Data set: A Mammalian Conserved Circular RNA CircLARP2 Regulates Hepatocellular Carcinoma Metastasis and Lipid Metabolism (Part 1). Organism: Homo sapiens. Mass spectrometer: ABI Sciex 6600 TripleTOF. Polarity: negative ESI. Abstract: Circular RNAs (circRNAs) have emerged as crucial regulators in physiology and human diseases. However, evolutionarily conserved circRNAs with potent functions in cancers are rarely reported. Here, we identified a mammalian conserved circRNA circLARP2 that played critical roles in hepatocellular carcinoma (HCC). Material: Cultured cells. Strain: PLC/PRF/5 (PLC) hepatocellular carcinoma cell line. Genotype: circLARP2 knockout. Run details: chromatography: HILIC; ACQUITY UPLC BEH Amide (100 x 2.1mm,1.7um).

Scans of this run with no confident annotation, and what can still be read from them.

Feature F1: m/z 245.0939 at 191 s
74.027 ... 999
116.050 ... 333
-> Composition C13H13N2O3-; not identified further. A better scan would help confirm this. Some main peaks are unassigned, so the spectrum may be mixed.

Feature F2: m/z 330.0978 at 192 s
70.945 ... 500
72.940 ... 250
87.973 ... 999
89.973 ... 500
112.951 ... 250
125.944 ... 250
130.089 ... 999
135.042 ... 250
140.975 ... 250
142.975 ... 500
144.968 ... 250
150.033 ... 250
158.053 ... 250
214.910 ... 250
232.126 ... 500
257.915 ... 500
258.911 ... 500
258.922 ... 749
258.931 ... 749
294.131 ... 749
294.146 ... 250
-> Mass differences fit C6H12O6 to 150.033. Low-mass fragments fit 130.089 C6H12NO2-. Formula: undetermined. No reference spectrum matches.

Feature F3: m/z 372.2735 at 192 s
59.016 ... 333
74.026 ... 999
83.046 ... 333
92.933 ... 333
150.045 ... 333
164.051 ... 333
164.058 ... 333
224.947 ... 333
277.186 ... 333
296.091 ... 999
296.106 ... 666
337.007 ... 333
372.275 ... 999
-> Tentative composition C20H38NO5-. A better scan would help confirm this. Some main peaks are unassigned, so the spectrum may be mixed.

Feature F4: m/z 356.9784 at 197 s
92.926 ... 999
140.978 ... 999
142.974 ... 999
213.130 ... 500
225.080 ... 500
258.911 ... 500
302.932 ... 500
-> Reads as inorganic or metal-containing ion. (p = 0.65)

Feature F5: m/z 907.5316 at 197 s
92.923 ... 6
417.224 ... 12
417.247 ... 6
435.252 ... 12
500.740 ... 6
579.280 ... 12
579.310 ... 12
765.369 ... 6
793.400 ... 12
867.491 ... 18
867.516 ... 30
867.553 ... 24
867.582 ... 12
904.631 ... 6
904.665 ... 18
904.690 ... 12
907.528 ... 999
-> Tentative composition C49H80O13P-. A better scan would help confirm this.

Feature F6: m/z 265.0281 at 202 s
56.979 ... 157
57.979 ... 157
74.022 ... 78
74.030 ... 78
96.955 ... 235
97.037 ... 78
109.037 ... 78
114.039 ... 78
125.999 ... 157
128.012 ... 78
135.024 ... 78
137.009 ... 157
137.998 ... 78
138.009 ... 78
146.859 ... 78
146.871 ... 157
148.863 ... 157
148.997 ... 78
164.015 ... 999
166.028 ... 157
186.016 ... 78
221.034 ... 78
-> Formula candidates: C11H9N2O4S-, score 0.14. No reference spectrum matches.

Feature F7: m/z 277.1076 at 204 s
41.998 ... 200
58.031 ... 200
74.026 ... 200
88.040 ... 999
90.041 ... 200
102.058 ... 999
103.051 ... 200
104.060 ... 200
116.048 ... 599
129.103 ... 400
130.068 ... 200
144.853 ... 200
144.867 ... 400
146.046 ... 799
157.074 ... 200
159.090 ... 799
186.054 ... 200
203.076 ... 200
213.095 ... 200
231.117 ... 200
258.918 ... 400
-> Low-mass fragments fit 88.040 C3H6NO2-, 74.026 C2H4NO2-. Commonly read as 74.026 (glycinate), though other structures fit. Formula: undetermined. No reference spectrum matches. The spectrum may be mixed.

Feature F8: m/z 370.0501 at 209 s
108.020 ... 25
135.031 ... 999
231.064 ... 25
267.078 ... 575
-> Formula candidates: C17H12N3O5S-, score 0.61. Top candidate: [M-H]- of C17H13N3O5S. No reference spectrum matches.

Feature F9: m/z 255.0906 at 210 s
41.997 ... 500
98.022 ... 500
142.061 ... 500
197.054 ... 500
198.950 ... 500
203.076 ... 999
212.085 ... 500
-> Composition C13H11N4O2-; not identified further. Possibly formed in the source. Some main peaks are unassigned, so the spectrum may be mixed.

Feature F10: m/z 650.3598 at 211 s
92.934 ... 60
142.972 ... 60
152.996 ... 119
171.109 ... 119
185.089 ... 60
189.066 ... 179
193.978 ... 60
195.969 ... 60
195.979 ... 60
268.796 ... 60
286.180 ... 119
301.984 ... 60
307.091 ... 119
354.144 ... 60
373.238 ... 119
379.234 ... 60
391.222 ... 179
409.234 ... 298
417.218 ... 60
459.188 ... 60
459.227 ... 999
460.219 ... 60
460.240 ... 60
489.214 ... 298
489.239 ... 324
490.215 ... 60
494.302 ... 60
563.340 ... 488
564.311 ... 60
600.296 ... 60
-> Formula candidates: C31H58NO9P2-, score 0.18. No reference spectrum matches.

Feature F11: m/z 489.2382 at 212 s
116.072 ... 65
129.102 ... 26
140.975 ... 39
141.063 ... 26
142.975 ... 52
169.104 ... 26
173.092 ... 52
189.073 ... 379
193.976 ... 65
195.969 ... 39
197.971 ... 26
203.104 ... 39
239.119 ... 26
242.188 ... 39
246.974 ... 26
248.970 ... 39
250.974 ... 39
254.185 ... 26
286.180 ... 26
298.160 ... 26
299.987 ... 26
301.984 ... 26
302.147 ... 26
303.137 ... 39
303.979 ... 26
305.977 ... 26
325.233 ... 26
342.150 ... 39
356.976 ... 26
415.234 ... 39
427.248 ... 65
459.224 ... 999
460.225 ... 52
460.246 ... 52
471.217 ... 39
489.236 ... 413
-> Mass differences fit CH2O to 459.224. Low-mass fragments fit 116.072 C5H10NO2-. Formula: undetermined. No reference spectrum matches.

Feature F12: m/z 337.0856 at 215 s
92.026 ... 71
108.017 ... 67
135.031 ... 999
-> Formula candidates: C15H17N2O5S-, score 0.39. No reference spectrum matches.

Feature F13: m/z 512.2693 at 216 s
96.959 ... 999 <HO4S->
140.975 ... 200
193.970 ... 200
246.978 ... 200
262.773 ... 200
321.081 ... 400
448.299 ... 799
483.255 ... 200
512.266 ... 994 <precursor>
-> [M-H]- of C26H43NO7S; best candidate, uncertain: Sulfoglycolithocholic acid, CC(CCC(=O)NCC(=O)O)C1CCC2C3CCC4CC(OS(=O)(=O)O)CCC4(C)C3CCC12C. Likely class: Steroids and steroid derivatives. (p = 0.63).
Candidates for C26H43NO7S [M-H]-, with the chance of each: Sulfoglycolithocholic acid, CC(CCC(=O)NCC(=O)O)C1CCC2C3CCC4CC(OS(=O)(=O)O)CCC4(C)C3CCC12C 0.63; other 0.37

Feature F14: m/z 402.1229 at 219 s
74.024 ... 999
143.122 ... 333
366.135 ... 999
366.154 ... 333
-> Tentative composition C20H21ClN3O4-. Another ion of the same compound would help confirm this. Some main peaks are unassigned, so the spectrum may be mixed.

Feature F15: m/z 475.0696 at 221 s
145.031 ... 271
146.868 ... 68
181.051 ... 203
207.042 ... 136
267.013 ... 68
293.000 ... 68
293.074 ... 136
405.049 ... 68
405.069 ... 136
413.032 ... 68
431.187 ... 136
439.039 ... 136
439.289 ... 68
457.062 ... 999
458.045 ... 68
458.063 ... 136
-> Formula candidates: C13H19N2O17-, score 0.50. Top candidate: [M-H]- of C13H20N2O17. Under C13H19N2O17-: peaks explained: 458.045 C13H16NO17-, 457.062 C13H17N2O16-, 413.032 C11H13N2O15-, 405.049 C11H17O16-, 293.000 C5H9O14-, 267.013 C11H7O8-, 207.042 C9H7N2O4-, 181.051 C9H9O4-, 145.031 C9H5O2-. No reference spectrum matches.
